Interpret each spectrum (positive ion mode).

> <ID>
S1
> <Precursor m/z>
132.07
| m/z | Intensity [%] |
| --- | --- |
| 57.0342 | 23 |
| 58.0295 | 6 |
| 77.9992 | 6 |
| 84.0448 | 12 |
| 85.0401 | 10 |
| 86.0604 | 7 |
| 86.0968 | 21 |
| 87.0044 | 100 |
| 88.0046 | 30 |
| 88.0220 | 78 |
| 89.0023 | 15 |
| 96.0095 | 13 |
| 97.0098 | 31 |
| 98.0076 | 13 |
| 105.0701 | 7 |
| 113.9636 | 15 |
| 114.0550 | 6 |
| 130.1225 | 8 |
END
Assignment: Fragments with one fitting formula: 86.0968 C5H12N+. Possible markers: 86.0968 (leucine or isoleucine immonium). RT 675 s.

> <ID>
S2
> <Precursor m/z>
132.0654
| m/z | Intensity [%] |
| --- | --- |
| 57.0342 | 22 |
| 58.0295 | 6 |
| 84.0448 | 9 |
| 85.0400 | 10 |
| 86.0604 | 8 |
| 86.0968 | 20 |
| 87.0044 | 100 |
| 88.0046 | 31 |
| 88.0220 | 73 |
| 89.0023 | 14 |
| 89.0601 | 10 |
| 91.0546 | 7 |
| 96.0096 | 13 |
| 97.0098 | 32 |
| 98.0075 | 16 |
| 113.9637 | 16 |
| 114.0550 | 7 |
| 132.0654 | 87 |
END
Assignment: Fragments with one fitting formula: 114.0550 C5H8NO2+, 89.0601 C4H9O2+, 86.0604 C4H8NO+, 85.0400 C3H5N2O+, 84.0448 C4H6NO+, 58.0295 C2H4NO+, 57.0342 C3H5O+. RT 687 s.

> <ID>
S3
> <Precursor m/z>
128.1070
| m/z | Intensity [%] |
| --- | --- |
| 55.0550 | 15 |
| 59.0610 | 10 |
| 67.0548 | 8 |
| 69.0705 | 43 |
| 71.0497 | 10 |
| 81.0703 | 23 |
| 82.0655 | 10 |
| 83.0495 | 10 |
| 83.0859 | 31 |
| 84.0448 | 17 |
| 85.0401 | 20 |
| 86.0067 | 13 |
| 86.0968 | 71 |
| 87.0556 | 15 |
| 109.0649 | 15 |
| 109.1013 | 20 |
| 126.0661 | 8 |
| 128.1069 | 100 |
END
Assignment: Fragments with one fitting formula: 86.0968 C5H12N+, 84.0448 C4H6NO+, 83.0859 C6H11+, 83.0495 C5H7O+, 82.0655 C5H8N+, 81.0703 C6H9+, 71.0497 C4H7O+, 69.0705 C5H9+, 67.0548 C5H7+, 59.0610 C2H7N2+, 55.0550 C4H7+. Possible markers: 86.0968 (leucine or isoleucine immonium), 84.0448 (glutamate or glutamine fragment). RT 686 s.

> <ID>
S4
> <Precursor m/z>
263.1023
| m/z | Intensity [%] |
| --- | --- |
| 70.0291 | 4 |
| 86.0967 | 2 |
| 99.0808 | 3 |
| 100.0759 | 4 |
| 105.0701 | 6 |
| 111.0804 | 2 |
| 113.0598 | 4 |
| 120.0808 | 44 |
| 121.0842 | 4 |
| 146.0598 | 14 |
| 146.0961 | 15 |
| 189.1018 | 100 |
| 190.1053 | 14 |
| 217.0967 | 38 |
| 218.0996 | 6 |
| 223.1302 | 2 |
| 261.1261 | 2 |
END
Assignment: Fragments with one fitting formula: 146.0961 C10H12N+, 120.0808 C8H10N+, 105.0701 C8H9+. Possible markers: 120.0808 (phenylalanine immonium). RT 689 s.

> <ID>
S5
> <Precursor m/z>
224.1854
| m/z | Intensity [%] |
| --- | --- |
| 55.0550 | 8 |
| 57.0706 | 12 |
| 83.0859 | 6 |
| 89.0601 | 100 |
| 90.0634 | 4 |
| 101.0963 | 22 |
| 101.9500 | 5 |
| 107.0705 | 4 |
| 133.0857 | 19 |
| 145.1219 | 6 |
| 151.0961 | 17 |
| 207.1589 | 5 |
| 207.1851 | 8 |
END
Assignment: No confident match or formula. RT 684 s.

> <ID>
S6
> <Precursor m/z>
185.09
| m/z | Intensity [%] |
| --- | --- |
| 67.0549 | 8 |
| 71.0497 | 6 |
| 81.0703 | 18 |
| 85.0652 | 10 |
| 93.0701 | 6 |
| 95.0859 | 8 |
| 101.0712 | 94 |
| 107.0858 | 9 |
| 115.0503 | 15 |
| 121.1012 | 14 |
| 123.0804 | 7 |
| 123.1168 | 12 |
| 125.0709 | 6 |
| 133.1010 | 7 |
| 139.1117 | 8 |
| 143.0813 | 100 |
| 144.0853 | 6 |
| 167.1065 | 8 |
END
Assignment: Fragments with one fitting formula: 143.0813 C6H11N2O2+, 115.0503 C4H7N2O2+, 101.0712 C4H9N2O+, 85.0652 C5H9O+, 71.0497 C4H7O+. RT 684 s.

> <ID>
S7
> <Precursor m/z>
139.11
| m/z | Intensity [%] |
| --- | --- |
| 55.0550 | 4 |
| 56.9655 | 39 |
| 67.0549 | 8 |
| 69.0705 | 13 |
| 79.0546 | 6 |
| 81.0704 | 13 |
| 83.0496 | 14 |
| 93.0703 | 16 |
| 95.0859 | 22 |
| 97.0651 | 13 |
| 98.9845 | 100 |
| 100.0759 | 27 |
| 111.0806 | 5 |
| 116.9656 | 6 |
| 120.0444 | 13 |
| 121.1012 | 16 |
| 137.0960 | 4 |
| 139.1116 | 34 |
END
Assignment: Fragments with one fitting formula: 121.1012 C9H13+, 111.0806 C7H11O+, 95.0859 C7H11+, 93.0703 C7H9+, 81.0704 C6H9+, 79.0546 C6H7+, 69.0705 C5H9+, 67.0549 C5H7+. RT 677 s.

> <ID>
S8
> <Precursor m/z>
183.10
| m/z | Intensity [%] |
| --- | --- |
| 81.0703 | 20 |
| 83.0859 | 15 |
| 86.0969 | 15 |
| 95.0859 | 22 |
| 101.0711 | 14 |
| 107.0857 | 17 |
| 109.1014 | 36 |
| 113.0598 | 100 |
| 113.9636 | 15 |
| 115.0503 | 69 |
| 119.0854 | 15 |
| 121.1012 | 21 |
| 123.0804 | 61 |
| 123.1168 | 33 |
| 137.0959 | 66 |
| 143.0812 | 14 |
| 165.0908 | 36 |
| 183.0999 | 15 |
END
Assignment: Fragments with one fitting formula: 143.0812 C6H11N2O2+, 123.1168 C9H15+, 121.1012 C9H13+, 119.0854 C9H11+, 115.0503 C4H7N2O2+, 113.0598 C6H9O2+, 109.1014 C8H13+, 107.0857 C8H11+, 95.0859 C7H11+, 83.0859 C6H11+, 81.0703 C6H9+. RT 671 s.

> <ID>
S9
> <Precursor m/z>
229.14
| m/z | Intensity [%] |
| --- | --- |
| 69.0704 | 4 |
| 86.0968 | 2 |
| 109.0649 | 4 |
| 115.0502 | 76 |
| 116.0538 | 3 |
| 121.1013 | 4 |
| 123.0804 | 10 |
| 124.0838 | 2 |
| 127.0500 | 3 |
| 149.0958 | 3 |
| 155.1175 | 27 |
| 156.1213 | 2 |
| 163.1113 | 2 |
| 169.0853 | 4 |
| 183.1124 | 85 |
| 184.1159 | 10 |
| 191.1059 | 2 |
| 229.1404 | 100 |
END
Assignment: No annotation. RT 683 s.

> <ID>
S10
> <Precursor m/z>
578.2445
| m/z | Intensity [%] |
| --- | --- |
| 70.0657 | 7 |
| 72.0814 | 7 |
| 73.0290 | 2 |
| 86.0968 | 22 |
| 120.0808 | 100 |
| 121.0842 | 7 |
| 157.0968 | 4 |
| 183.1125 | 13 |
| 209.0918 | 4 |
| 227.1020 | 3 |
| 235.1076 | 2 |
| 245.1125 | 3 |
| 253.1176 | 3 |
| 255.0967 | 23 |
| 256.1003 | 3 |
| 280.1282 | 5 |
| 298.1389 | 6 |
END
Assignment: Fragments with one fitting formula: 120.0808 C8H10N+, 86.0968 C5H12N+, 72.0814 C4H10N+, 70.0657 C4H8N+. Possible markers: 120.0808 (phenylalanine immonium), 86.0968 (leucine or isoleucine immonium). RT 677 s.

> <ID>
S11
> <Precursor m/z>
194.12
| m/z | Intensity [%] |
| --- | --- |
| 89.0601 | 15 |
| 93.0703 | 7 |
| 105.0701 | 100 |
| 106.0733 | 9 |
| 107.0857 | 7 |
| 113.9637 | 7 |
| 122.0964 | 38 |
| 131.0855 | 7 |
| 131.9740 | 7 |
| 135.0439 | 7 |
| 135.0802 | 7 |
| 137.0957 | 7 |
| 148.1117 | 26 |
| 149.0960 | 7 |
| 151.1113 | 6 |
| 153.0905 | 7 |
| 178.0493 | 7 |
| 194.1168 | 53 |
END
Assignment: Fragments with one fitting formula: 93.0703 C7H9+, 89.0601 C4H9O2+. RT 673 s.

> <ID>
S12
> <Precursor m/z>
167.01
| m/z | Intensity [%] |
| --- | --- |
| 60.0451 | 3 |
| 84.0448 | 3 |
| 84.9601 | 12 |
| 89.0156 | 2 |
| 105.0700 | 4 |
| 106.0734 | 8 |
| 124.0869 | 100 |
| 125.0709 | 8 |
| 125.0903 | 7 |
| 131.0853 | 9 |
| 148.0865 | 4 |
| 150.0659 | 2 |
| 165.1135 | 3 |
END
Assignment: Not annotated. RT 686 s.

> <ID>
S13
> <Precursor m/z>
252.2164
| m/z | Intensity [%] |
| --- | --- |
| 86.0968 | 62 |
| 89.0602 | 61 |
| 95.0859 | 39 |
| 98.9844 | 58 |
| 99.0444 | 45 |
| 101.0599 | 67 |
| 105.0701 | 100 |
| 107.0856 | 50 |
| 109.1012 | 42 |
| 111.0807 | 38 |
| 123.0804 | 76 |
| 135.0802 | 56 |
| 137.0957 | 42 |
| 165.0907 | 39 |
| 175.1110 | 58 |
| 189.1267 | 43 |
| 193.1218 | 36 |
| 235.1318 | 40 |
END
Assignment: Unassigned. RT 684 s.

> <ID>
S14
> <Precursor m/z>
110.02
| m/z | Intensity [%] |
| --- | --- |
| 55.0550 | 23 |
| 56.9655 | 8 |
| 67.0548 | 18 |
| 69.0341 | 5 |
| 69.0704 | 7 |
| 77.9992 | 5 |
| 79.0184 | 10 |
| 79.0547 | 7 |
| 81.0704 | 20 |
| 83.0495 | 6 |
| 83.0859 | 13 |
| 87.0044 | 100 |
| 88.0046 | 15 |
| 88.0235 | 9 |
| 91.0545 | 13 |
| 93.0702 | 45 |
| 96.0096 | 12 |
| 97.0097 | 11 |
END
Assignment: Not annotated. RT 674 s.

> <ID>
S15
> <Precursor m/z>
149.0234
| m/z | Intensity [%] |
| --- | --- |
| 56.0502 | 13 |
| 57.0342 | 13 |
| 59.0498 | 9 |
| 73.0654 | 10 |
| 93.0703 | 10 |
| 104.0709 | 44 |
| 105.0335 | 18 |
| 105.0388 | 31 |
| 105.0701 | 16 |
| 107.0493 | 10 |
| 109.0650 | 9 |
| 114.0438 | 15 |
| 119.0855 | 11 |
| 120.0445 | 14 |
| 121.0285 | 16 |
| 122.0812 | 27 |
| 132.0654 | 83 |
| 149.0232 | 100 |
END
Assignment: Fragments with one fitting formula: 57.0342 C3H5O+. RT 668 s.

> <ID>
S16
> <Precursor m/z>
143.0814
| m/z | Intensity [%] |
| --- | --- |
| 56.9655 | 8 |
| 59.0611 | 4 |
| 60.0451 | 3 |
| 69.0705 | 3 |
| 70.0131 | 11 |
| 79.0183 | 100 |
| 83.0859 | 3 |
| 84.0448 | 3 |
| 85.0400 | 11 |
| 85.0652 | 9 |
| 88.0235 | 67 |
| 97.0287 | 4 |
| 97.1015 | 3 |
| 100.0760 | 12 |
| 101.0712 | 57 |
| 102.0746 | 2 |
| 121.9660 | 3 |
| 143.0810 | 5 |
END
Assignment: Fragments with one fitting formula: 101.0712 C4H9N2O+, 100.0760 C5H10NO+, 85.0652 C5H9O+, 85.0400 C3H5N2O+. RT 684 s.

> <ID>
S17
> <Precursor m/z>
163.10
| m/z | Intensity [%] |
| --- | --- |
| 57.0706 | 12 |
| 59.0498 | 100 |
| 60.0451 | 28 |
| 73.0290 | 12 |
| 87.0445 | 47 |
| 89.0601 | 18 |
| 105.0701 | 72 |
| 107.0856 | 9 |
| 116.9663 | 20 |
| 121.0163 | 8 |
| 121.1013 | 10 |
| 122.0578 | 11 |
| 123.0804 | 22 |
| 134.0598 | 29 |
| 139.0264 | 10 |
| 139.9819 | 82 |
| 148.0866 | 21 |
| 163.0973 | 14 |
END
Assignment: Fragments with one fitting formula: 121.1013 C9H13+, 107.0856 C8H11+, 105.0701 C8H9+, 57.0706 C4H9+. RT 669 s.

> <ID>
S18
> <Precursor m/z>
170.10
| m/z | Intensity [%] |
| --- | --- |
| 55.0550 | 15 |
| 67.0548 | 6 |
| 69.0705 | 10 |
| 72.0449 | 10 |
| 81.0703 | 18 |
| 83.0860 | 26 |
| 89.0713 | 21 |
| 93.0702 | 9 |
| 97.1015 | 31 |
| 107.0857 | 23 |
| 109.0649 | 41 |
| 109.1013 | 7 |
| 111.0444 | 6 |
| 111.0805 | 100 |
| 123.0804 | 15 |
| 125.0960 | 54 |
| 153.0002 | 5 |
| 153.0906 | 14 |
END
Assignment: Fragments with one fitting formula: 109.1013 C8H13+, 107.0857 C8H11+, 97.1015 C7H13+, 93.0702 C7H9+, 89.0713 C3H9N2O+, 83.0860 C6H11+, 81.0703 C6H9+, 69.0705 C5H9+, 67.0548 C5H7+, 55.0550 C4H7+. RT 672 s.

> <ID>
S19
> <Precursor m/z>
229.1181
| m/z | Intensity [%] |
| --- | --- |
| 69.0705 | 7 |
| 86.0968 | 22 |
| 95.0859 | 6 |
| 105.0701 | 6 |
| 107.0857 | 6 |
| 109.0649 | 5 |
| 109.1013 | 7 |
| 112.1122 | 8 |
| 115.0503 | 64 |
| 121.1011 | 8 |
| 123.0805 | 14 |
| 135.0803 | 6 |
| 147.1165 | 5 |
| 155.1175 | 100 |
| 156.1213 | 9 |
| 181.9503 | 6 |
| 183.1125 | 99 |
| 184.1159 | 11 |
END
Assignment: Fragments with one fitting formula: 147.1165 C11H15+, 121.1011 C9H13+, 115.0503 C4H7N2O2+, 112.1122 C7H14N+, 109.1013 C8H13+, 109.0649 C7H9O+, 95.0859 C7H11+, 86.0968 C5H12N+, 69.0705 C5H9+. Possible markers: 86.0968 (leucine or isoleucine immonium). RT 678 s.

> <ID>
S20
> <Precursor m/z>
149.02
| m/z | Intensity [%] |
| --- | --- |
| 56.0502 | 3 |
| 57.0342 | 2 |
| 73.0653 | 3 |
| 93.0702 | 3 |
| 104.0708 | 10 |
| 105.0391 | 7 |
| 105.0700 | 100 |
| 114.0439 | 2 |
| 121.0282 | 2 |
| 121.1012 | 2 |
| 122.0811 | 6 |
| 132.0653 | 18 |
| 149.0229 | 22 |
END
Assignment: No annotation. RT 688 s.

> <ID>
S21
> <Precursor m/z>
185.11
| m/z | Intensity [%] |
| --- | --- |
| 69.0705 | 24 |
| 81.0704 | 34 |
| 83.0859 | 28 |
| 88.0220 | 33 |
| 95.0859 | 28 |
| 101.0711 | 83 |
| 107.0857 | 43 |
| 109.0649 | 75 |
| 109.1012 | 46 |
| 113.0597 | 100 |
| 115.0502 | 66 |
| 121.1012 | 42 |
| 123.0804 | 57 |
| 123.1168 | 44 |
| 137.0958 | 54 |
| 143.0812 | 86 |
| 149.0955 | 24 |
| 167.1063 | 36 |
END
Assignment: Fragments with one fitting formula: 123.1168 C9H15+, 121.1012 C9H13+, 109.1012 C8H13+, 107.0857 C8H11+, 95.0859 C7H11+, 83.0859 C6H11+, 81.0704 C6H9+, 69.0705 C5H9+. RT 672 s.

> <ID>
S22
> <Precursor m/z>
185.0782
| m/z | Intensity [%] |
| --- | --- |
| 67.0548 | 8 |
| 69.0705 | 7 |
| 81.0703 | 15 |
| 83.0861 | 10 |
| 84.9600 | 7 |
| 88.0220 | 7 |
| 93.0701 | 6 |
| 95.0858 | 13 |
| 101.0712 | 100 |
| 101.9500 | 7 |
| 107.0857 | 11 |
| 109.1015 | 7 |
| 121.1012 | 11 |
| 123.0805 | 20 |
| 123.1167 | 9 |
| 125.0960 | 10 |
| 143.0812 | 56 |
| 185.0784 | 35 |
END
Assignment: Fragments with one fitting formula: 143.0812 C6H11N2O2+, 83.0861 C6H11+, 69.0705 C5H9+. RT 689 s.

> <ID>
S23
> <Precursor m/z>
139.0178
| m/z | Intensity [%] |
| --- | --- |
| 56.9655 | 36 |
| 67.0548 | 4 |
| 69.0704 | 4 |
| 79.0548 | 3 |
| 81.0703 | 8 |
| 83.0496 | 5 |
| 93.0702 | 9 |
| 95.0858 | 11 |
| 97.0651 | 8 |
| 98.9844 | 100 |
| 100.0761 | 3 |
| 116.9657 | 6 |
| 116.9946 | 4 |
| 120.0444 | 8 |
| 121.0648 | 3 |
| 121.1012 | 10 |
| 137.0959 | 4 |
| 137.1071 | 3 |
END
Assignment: Unassigned. RT 685 s.

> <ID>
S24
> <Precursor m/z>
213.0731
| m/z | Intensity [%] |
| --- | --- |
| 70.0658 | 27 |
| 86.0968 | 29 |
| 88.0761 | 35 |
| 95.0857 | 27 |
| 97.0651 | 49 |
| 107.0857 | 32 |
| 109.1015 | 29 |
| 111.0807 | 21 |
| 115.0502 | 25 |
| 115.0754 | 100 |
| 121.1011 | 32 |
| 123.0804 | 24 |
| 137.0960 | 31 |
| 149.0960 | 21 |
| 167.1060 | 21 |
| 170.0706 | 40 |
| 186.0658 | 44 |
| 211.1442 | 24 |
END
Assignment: Fragments with one fitting formula: 115.0754 C6H11O2+, 111.0807 C7H11O+, 97.0651 C6H9O+. RT 684 s.

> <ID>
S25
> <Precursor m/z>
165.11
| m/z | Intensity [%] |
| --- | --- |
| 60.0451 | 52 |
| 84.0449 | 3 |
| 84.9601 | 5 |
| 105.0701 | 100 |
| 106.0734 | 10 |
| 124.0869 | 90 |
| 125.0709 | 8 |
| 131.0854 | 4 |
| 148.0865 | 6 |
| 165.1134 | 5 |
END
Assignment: Not annotated. RT 686 s.

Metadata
Species: Nostoc punctiforme
Acquired on: Q Exactive
Preparation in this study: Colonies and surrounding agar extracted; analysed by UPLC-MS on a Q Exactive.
Run details: medium: BG110 agar (no nitrogen); strain: ATCC 29133 (PCC 73102); extract: colony and surrounding agar; genotype: wild type
Project: Nostoc punctiforme ATCC 29133
